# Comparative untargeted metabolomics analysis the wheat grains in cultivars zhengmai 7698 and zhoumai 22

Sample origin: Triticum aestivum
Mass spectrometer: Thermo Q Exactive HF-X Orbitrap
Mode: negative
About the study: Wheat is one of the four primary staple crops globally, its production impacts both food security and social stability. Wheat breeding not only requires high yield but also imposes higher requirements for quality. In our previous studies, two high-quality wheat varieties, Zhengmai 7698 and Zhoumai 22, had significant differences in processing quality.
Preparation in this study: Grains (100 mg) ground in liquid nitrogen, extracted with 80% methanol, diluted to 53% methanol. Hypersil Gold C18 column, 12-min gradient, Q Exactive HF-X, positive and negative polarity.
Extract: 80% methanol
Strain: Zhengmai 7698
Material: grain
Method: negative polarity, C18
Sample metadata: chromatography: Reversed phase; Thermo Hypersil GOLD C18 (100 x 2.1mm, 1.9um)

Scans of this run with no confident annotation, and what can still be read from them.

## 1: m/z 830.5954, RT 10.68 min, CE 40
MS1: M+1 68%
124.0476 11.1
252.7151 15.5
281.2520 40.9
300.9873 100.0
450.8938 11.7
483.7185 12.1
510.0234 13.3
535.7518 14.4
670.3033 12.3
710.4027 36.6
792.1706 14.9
Best ion formula, uncertain: C45H85NO10P-. This scan alone may not settle the call. Some main peaks are unassigned, so the spectrum may be mixed.

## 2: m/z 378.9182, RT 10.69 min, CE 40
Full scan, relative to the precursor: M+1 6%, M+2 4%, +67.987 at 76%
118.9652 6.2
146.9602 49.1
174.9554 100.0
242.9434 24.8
Reads as inorganic or metal-containing ion.

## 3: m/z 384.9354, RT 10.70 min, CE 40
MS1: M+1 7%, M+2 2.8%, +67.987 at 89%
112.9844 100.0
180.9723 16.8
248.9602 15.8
Probably not a sample metabolite as such: salt cluster ion, C6O6F9Na2-.

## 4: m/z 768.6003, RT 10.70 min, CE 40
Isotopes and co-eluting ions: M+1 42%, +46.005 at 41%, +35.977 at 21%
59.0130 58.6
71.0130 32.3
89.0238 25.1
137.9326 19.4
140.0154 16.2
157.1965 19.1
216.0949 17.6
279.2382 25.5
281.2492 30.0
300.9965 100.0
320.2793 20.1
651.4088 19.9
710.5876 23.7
Best ion formula, uncertain: C44H82NO9-.

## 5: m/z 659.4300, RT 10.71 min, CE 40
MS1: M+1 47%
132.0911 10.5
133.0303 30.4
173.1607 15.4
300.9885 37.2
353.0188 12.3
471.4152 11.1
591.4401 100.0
Likely formula C39H60O4 ([M-H+HCOONa]-, ion C40H60NaO6-). This ion alone may not settle the call.
Assigned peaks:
m/z 591.4401 C39H59O4- (loss of CHNaO2)

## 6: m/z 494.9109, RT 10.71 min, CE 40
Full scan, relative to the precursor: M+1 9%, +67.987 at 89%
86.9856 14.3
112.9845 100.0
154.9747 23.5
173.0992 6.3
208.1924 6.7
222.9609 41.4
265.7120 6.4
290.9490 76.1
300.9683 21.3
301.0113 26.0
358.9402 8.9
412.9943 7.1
Reads as inorganic or metal-containing ion.

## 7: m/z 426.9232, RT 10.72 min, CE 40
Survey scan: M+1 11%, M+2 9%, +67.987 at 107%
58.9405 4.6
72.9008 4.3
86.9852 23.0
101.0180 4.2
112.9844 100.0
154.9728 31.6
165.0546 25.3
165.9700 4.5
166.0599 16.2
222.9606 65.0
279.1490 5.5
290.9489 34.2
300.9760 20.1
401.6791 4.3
Reads as inorganic or metal-containing ion.

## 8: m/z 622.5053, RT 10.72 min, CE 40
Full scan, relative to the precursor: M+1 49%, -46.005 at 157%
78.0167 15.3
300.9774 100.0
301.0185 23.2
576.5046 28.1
Best ion formula, uncertain: C37H68NO6-. Some main peaks are unassigned, so the spectrum may be mixed.

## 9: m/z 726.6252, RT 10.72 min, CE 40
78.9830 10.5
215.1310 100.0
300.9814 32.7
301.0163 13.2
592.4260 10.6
Best ion formula, uncertain: C43H84NO7-. This ion alone may not settle the call. The spectrum may be mixed.
Assigned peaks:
m/z 215.1310 C14H17NO-•

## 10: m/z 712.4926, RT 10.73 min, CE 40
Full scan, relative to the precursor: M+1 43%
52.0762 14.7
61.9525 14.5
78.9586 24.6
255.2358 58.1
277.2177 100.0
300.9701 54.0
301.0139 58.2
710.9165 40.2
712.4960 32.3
Best ion formula, uncertain: C39H71NO8P-.

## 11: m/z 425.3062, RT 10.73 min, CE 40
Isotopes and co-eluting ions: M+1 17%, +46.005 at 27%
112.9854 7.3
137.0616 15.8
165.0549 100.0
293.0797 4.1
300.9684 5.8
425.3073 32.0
Likely formula C28H42O3 ([M-H]-, ion C28H41O3-). Class: Prenol lipids. This scan alone may not settle the call.
Assigned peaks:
m/z 165.0549 C9H9O3-
m/z 425.3073 C28H41O3- (precursor)
Chance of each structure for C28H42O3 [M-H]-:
0.08 CC(C)=CCCC(C)=CCCC(C)=CCCC1(C)CCc2c(C)c(C)c(O)c(O)c2O1
0.06 CC(C)=CCCC(C)=CCCC(C)=CCCC1(C)CCc2c(CO)c(O)cc(C)c2O1
0.05 CC(C)=CCCC(C)=CCCC(C)=CCCC1(C)CCc2cc(O)c(CO)c(C)c2O1
0.04 CC(C)=CCCC(C)=CCCC(C)=CCCC1(C)CC(O)c2cc(O)c(C)c(C)c2O1
0.77 something else

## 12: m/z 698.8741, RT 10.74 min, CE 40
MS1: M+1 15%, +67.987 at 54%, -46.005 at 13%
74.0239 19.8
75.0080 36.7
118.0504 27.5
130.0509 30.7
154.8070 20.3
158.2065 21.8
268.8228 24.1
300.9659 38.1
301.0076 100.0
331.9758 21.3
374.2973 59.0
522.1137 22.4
Unknown.

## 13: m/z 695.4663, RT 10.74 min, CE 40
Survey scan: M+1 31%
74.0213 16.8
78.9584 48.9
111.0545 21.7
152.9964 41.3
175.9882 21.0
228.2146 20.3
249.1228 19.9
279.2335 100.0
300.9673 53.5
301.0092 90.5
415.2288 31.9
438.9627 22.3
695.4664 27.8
The ion is C39H68O8P-. This scan alone may not settle the call.

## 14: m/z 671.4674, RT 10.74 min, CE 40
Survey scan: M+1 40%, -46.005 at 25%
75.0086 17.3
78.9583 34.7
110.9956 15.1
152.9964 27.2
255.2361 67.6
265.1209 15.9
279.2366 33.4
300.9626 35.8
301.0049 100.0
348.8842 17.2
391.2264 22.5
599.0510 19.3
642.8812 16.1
The ion is C37H68O8P-. This scan alone may not settle the call.

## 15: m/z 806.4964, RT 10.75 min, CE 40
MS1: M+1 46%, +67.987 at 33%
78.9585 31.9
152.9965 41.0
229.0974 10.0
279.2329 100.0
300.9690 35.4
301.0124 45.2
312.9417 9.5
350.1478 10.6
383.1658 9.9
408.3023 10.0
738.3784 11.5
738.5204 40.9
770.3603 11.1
Best ion formula, uncertain: C42H74NNaO10P-. This ion alone may not settle the call.

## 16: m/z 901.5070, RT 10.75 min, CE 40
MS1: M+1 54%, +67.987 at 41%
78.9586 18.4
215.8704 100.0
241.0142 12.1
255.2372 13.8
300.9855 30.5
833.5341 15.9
Best ion formula, uncertain: C44H79NaO15P-. This ion alone may not settle the call. Some main peaks are unassigned, so the spectrum may be mixed.

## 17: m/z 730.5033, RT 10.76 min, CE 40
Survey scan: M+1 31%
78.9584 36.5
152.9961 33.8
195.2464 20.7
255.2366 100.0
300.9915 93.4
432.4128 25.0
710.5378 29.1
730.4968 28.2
Best ion formula, uncertain: C39H73NO9P-. This ion alone may not settle the call.

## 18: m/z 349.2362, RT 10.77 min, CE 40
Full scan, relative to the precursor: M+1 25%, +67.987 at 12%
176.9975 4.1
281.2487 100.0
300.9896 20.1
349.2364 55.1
Best ion formula, uncertain: C21H33O4-.

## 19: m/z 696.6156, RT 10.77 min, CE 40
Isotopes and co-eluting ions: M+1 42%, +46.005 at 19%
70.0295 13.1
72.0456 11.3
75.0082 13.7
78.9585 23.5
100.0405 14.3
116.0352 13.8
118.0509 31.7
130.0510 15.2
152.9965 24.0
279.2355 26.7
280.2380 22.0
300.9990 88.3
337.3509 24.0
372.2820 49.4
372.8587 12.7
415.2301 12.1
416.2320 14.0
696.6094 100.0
Not annotated.
